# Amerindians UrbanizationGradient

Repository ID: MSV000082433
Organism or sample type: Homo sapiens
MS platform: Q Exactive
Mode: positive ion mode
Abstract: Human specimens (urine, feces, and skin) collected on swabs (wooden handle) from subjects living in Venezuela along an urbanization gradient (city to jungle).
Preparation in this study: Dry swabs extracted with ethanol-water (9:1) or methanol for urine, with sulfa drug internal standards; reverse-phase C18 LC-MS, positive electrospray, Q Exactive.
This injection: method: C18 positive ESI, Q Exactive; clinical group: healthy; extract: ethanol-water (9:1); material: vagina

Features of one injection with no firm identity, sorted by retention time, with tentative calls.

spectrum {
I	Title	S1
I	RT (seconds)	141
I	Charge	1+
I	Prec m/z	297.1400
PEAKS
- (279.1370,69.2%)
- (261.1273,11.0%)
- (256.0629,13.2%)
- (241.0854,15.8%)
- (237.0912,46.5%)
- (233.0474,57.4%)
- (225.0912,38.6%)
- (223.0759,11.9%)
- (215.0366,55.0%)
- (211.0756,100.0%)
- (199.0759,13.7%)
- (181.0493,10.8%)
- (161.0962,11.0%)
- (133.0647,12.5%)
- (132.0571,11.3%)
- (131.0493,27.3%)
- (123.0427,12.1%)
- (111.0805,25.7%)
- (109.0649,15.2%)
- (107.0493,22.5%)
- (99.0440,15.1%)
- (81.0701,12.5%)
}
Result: Fragments with one fitting formula: 81.0701 C6H9+.

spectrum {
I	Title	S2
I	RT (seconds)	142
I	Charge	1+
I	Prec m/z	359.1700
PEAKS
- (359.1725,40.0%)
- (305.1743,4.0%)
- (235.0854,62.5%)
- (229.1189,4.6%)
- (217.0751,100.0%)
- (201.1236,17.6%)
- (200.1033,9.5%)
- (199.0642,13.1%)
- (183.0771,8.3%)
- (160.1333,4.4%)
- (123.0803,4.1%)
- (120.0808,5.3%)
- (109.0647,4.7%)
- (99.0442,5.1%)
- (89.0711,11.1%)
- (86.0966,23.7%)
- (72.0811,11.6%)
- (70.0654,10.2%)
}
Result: Fragments with one fitting formula: 120.0808 C8H10N+, 89.0711 C3H9N2O+, 86.0966 C5H12N+, 72.0811 C4H10N+, 70.0654 C4H8N+.

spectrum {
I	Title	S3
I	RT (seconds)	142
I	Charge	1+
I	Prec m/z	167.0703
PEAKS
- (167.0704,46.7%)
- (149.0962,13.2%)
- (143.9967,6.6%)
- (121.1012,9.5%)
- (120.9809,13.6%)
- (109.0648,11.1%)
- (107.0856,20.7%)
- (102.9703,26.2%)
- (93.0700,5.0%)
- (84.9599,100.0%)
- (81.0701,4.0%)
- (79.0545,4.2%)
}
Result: Likely formula C9H10O3 ([M+H]+, ion C9H11O3+). Some main peaks are unassigned, so the spectrum may be mixed.

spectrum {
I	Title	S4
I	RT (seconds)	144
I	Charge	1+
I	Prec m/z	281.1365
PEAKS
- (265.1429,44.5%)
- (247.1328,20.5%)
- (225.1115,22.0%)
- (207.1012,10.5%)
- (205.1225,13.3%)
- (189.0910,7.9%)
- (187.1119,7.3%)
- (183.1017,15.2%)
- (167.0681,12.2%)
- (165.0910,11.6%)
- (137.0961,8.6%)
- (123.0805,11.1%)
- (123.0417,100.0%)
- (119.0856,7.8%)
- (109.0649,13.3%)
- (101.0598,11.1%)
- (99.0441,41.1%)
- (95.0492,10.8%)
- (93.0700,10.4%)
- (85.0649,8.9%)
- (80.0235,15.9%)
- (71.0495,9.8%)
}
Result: Tentative composition C15H21O5+. This scan alone may not settle the call.

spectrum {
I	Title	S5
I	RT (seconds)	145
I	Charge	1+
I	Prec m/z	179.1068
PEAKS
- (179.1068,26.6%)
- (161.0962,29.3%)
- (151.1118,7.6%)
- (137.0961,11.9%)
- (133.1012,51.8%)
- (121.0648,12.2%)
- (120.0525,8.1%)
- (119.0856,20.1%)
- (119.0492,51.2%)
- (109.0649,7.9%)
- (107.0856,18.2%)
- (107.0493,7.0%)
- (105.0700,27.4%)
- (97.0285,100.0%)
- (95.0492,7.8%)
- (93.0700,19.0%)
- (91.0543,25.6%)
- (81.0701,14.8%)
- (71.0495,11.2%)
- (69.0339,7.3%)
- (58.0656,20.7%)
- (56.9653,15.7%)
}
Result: Likely formula C11H14O2 ([M+H]+, ion C11H15O2+).
Assigned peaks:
179.1068: C11H15O2+ (precursor)
161.0962: C11H13O+ (loss of H2O)
151.1118: C10H15O+ (loss of CO)
137.0961: C9H13O+ (loss of C2H2O)
121.0648: C8H9O+ (loss of C3H6O)
119.0856: C9H11+ (loss of C2H4O2)
119.0492: C8H7O+ (loss of C3H8O)
109.0649: C7H9O+ (loss of C4H6O)
107.0856: C8H11+ (loss of C3H4O2)
107.0493: C7H7O+ (loss of C4H8O)
105.0700: C8H9+ (loss of C3H6O2)
97.0285: C5H5O2+ (loss of C6H10)
95.0492: C6H7O+ (loss of C5H8O)
93.0700: C7H9+ (loss of C4H6O2)
91.0543: C7H7+ (loss of C4H8O2)
81.0701: C6H9+ (loss of C5H6O2)
71.0495: C4H7O+
69.0339: C4H5O+

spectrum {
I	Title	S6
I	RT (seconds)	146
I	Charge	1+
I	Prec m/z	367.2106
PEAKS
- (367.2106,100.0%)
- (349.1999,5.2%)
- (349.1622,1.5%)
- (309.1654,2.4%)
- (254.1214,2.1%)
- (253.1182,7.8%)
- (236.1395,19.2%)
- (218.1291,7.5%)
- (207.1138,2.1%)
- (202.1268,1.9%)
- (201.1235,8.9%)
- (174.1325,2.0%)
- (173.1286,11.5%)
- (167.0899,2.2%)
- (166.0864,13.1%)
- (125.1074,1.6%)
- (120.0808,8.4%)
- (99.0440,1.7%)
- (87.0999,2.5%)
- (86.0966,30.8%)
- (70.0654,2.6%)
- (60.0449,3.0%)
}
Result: Precursor loses H2O to 349.1999. Fragments with one fitting formula: 120.0808 C8H10N+, 86.0966 C5H12N+, 70.0654 C4H8N+, 60.0449 C2H6NO+.

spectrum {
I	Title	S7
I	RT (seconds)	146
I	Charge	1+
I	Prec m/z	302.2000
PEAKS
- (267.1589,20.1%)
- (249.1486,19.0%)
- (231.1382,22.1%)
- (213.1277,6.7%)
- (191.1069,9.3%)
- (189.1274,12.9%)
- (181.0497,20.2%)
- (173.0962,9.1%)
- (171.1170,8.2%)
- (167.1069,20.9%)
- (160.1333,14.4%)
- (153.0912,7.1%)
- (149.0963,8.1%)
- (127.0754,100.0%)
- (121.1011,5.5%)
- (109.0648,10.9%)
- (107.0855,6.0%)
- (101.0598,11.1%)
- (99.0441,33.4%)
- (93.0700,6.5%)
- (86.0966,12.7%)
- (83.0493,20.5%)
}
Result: Fragments with one fitting formula: 107.0855 C8H11+, 93.0700 C7H9+, 86.0966 C5H12N+, 83.0493 C5H7O+.

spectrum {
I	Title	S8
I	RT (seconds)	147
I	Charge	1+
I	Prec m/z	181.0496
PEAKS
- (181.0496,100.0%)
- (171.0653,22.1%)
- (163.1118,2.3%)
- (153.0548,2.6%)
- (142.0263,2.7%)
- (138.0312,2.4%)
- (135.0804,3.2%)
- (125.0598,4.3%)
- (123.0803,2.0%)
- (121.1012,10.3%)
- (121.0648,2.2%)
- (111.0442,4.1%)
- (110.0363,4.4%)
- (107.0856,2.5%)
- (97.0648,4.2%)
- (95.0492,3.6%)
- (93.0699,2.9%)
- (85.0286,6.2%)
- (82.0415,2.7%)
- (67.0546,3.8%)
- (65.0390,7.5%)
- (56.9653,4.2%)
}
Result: [M+H-H2O]+ of C9H10O5; best candidate, uncertain: Syringic acid, COc1cc(C(=O)O)cc(OC)c1O.
Assigned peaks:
181.0496: C9H9O4+ (precursor)
153.0548: C8H9O3+ (loss of CO)
142.0263: C6H6O4+•
138.0312: C7H6O3+•
125.0598: C7H9O2+ (loss of C2O2)
111.0442: C6H7O2+ (loss of C3H2O2)
110.0363: C6H6O2+•
97.0648: C6H9O+ (loss of C3O3)
95.0492: C6H7O+ (loss of C3H2O3)
93.0699: C7H9+ (loss of C2O4)
85.0286: C4H5O2+ (loss of C5H4O2)
67.0546: C5H7+
65.0390: C5H5+
Possible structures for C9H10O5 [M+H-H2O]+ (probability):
Syringic acid, COc1cc(C(=O)O)cc(OC)c1O 56%
3-Hydroxy-4,5-dimethoxybenzoic acid, COc1cc(C(=O)O)cc(O)c1OC 5%
something else 39%

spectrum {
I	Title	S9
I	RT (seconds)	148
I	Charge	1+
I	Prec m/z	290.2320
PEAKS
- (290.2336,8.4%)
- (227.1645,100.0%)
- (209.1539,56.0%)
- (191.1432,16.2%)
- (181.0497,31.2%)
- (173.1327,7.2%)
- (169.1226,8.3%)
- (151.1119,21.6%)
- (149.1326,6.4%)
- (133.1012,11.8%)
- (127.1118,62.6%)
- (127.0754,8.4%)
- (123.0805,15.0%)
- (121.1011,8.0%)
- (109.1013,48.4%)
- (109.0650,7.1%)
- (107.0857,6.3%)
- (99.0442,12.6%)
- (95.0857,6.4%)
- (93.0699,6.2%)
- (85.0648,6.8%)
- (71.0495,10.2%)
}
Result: Likely formula C15H28O4 ([M+NH4]+, ion C15H32NO4+).
Assigned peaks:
290.2336: C15H32NO4+ (precursor)
227.1645: C13H23O3+ (loss of C2H9NO)
209.1539: C13H21O2+ (loss of C2H11NO2)
191.1432: C13H19O+ (loss of C2H13NO3)
173.1327: C13H17+
151.1119: C10H15O+
149.1326: C11H17+
127.1118: C8H15O+
127.0754: C7H11O2+
123.0805: C8H11O+
109.1013: C8H13+
109.0650: C7H9O+
107.0857: C8H11+
99.0442: C5H7O2+
95.0857: C7H11+
93.0699: C7H9+
85.0648: C5H9O+
71.0495: C4H7O+

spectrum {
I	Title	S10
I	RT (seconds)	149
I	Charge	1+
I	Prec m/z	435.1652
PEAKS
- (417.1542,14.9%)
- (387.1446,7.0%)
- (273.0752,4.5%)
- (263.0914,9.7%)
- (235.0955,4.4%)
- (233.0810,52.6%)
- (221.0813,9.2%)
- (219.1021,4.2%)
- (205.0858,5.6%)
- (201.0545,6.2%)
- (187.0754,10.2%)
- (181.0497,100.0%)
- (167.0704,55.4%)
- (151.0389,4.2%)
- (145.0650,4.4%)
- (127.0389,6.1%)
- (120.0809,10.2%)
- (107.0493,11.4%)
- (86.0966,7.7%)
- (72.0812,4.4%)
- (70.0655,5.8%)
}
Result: Precursor loses H2O to 417.1542. Fragments with one fitting formula: 120.0809 C8H10N+, 86.0966 C5H12N+, 70.0655 C4H8N+. Candidate ion formulas, none certain: C23H23N4O5+ (score 0.15, explains 100%).

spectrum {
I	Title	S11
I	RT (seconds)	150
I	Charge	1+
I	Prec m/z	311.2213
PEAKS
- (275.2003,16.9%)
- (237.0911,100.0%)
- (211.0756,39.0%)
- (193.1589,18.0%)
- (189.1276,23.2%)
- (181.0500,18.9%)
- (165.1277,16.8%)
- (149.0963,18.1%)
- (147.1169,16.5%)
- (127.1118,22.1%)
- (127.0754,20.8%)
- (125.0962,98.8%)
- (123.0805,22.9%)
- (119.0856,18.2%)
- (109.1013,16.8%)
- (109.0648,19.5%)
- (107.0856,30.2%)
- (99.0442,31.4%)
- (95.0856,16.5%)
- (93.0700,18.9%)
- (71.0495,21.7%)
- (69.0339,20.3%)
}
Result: Ion formula C18H31O4+; adduct and structure open.
Assigned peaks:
275.2003: C18H27O2+ (loss of 2 H2O)
193.1589: C13H21O+
165.1277: C11H17O+
149.0963: C10H13O+
147.1169: C11H15+
127.1118: C8H15O+
127.0754: C7H11O2+
123.0805: C8H11O+
119.0856: C9H11+
109.1013: C8H13+
109.0648: C7H9O+
107.0856: C8H11+
99.0442: C5H7O2+
95.0856: C7H11+
93.0700: C7H9+
71.0495: C4H7O+
69.0339: C4H5O+

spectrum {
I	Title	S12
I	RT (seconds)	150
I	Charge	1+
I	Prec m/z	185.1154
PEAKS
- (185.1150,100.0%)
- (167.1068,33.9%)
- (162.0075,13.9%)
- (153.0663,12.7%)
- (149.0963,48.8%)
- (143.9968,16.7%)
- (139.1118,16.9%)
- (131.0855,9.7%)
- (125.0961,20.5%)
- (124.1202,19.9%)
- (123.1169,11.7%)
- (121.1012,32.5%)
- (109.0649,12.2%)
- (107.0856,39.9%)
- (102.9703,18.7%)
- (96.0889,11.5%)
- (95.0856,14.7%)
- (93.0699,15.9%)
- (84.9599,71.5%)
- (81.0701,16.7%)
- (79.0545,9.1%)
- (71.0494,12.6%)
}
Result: Fragments with one fitting formula: 123.1169 C9H15+, 107.0856 C8H11+, 95.0856 C7H11+, 93.0699 C7H9+.

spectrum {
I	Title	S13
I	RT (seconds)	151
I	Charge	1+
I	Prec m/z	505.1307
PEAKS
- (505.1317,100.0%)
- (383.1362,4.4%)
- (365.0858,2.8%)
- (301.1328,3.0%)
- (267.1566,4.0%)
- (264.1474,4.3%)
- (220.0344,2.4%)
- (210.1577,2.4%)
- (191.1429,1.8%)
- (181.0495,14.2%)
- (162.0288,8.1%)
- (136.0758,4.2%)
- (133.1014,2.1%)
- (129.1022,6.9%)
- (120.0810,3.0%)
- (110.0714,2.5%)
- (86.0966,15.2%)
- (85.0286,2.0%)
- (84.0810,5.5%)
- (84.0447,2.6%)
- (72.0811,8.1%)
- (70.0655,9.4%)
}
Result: Fragments with one fitting formula: 120.0810 C8H10N+, 86.0966 C5H12N+, 85.0286 C4H5O2+, 84.0810 C5H10N+, 84.0447 C4H6NO+, 72.0811 C4H10N+, 70.0655 C4H8N+.

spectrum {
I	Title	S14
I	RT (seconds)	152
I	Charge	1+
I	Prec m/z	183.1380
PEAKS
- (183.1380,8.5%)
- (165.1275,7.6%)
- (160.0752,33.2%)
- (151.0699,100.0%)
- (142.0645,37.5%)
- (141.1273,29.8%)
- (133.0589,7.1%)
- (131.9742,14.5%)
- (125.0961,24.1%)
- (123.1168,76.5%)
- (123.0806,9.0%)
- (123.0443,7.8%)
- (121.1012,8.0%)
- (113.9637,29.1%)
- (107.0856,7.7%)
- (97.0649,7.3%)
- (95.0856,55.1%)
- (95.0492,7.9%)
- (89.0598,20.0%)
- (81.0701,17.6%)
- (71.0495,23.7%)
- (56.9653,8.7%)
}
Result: Likely formula C11H18O2 ([M+H]+, ion C11H19O2+).
Assigned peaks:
183.1380: C11H19O2+ (precursor)
165.1275: C11H17O+ (loss of H2O)
141.1273: C9H17O+ (loss of C2H2O)
123.1168: C9H15+ (loss of C2H4O2)
123.0806: C8H11O+ (loss of C3H8O)
107.0856: C8H11+ (loss of C3H8O2)
97.0649: C6H9O+ (loss of C5H10O)
95.0856: C7H11+ (loss of C4H8O2)
95.0492: C6H7O+ (loss of C5H12O)
81.0701: C6H9+
71.0495: C4H7O+

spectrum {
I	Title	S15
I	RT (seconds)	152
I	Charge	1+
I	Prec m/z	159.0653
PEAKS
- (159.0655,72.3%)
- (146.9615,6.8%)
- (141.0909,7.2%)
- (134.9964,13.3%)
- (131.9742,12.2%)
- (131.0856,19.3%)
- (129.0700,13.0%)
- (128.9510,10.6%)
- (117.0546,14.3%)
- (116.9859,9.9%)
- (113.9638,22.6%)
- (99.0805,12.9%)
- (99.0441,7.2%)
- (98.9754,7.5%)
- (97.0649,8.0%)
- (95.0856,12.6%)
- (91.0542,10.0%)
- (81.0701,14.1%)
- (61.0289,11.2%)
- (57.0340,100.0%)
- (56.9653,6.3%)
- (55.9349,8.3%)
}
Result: Tentative composition C7H11O4+.
Assigned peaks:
159.0655: C7H11O4+ (precursor)
117.0546: C5H9O3+ (loss of C2H2O)
99.0441: C5H7O2+ (loss of C2H4O2)
97.0649: C6H9O+ (loss of CH2O3)
81.0701: C6H9+ (loss of CH2O4)
61.0289: C2H5O2+ (loss of C5H6O2)
57.0340: C3H5O+
Possible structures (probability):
(3-acetyloxy-2-hydroxypropyl) acetate, CC(=O)OCC(O)COC(C)=O as [M+H-H2O]+ 26%
Glyceryl diacetate, CC(=O)OCC(CO)OC(C)=O as [M+H-H2O]+ 25%
2-acetyloxyprop-1-enyl acetate, CC(=O)OC=C(C)OC(C)=O as [M+H]+ 5%
[(E)-3-acetyloxyprop-2-enyl] acetate, CC(=O)OC=CCOC(C)=O as [M+H]+ 3%
something else 41%

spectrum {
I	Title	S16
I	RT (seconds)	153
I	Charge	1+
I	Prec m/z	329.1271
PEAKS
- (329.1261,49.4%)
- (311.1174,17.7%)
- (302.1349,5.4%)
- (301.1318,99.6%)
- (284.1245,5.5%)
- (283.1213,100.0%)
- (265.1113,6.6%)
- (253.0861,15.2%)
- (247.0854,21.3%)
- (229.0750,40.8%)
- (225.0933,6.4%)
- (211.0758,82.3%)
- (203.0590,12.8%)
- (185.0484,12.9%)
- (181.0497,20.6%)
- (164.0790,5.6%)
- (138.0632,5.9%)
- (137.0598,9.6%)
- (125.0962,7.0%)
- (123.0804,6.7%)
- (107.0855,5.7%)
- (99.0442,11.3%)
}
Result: Precursor loses H2O to 311.1174, CO to 301.1318, CH2O2 to 283.1213. Fragments with one fitting formula: 107.0855 C8H11+. Candidate ion formulas, none certain: C13H21N4O4S+ (score 0.09, explains 93%).

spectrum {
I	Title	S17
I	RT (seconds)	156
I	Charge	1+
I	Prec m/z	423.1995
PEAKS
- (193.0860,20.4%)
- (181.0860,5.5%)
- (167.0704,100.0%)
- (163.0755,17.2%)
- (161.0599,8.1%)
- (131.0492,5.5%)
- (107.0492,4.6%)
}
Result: [M+H]+ of C22H30O8; best candidate, uncertain: 5,5'-Dimethoxysecoisolariciresinol, COc1cc(CC(CO)C(CO)Cc2cc(OC)c(O)c(OC)c2)cc(OC)c1O. Class: Dibenzylbutane lignans.
Assigned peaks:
193.0860: C11H13O3+
181.0860: C10H13O3+
167.0704: C9H11O3+
163.0755: C10H11O2+
161.0599: C10H9O2+
131.0492: C9H7O+
107.0492: C7H7O+
Possible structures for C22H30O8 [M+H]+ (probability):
5,5'-Dimethoxysecoisolariciresinol, COc1cc(CC(CO)C(CO)Cc2cc(OC)c(O)c(OC)c2)cc(OC)c1O 56%
COc1cc(CC(O)C(O)CC(O)CCc2cc(OC)c(O)c(OC)c2)ccc1O 4%
something else 40%

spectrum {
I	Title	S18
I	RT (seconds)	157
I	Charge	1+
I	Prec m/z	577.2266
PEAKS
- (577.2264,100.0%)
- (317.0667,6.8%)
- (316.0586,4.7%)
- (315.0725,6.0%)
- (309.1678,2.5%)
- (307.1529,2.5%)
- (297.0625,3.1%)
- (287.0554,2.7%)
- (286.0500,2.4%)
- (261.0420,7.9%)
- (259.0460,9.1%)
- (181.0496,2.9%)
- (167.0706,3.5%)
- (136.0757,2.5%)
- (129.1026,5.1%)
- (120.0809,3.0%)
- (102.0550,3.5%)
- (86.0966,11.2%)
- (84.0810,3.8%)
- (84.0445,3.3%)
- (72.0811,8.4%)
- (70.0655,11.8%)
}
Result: Fragments with one fitting formula: 129.1026 C6H13N2O+, 120.0809 C8H10N+, 102.0550 C4H8NO2+, 86.0966 C5H12N+, 84.0810 C5H10N+, 84.0445 C4H6NO+, 72.0811 C4H10N+, 70.0655 C4H8N+.

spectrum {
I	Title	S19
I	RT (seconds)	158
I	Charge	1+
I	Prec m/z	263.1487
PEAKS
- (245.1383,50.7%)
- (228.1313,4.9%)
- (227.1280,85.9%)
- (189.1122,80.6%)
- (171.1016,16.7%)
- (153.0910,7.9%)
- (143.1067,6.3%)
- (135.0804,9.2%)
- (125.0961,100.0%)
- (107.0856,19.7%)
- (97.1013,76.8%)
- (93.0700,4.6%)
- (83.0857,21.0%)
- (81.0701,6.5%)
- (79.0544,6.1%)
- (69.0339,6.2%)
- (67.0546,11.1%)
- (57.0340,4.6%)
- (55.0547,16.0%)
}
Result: Probably MG 9:1;O2, C12H22O6, as [M+H]+.
Assigned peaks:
245.1383: C12H21O5+ (loss of H2O)
227.1280: C12H19O4+ (loss of 2 H2O)
189.1122: C9H17O4+ (loss of C3H6O2)
171.1016: C9H15O3+ (loss of C3H8O3)
153.0910: C9H13O2+
143.1067: C8H15O2+
135.0804: C9H11O+
107.0856: C8H11+
97.1013: C7H13+
93.0700: C7H9+
83.0857: C6H11+
81.0701: C6H9+
79.0544: C6H7+
69.0339: C4H5O+
67.0546: C5H7+
57.0340: C3H5O+
55.0547: C4H7+

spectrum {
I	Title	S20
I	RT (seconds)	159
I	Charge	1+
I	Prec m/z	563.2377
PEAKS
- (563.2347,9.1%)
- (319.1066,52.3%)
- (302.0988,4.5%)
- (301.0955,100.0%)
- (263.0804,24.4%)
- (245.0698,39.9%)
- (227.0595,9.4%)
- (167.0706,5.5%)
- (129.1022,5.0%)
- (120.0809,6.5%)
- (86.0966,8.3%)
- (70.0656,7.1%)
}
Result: Fragments with one fitting formula: 120.0809 C8H10N+, 86.0966 C5H12N+, 70.0656 C4H8N+.

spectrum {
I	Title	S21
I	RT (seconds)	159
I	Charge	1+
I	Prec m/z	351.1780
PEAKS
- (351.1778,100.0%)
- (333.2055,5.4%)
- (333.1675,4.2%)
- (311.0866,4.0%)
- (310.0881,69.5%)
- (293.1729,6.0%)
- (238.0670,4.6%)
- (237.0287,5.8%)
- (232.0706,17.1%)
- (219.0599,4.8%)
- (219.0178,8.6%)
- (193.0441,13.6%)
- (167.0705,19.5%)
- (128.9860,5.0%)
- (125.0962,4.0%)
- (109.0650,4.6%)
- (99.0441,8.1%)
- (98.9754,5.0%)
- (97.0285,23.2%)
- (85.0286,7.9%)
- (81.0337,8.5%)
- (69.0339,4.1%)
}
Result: Likely formula C17H28O6 ([M+Na]+, ion C17H28NaO6+).

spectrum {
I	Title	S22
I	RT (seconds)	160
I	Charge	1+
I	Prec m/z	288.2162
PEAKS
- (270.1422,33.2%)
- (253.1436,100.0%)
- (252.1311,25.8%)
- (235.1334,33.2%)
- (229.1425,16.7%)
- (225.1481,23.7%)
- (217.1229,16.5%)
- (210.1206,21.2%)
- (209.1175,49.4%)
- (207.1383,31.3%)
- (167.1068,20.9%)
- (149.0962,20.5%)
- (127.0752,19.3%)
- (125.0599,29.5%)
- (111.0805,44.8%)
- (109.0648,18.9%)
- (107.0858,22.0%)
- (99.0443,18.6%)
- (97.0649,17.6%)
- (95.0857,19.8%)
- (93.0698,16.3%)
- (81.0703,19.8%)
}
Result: Tentative composition C15H30NO4+. This scan alone may not settle the call.
Assigned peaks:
229.1425: C12H21O4+ (loss of C3H9N)
225.1481: C13H21O3+ (loss of C2H9NO)
207.1383: C13H19O2+ (loss of C2H11NO2)
149.0962: C10H13O+
127.0752: C7H11O2+
125.0599: C7H9O2+
111.0805: C7H11O+
109.0648: C7H9O+
107.0858: C8H11+
99.0443: C5H7O2+
97.0649: C6H9O+
95.0857: C7H11+
93.0698: C7H9+
81.0703: C6H9+
